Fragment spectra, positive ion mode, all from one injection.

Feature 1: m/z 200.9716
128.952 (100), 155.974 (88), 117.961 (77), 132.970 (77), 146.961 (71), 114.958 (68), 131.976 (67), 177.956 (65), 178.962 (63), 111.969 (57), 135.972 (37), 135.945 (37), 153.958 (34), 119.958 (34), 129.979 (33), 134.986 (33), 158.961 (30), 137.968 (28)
Likely inorganic or metal-containing ion. Estimated probability 0.80. Retention time: 469 s.

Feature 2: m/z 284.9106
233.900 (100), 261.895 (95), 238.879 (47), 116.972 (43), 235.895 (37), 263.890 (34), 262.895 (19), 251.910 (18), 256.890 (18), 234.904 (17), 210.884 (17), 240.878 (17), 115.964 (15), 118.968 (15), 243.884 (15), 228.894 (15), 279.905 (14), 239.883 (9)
Likely inorganic or metal-containing ion. Estimated probability 0.80. Retention time: 468 s.

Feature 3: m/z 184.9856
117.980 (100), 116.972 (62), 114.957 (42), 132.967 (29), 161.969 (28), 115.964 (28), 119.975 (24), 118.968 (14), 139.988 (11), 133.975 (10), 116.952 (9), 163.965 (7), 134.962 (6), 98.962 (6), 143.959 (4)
Likely inorganic or metal-containing ion. Estimated probability 0.80. Retention time: 469 s.

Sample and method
Instrument: Q Exactive
Run type: blank
Project: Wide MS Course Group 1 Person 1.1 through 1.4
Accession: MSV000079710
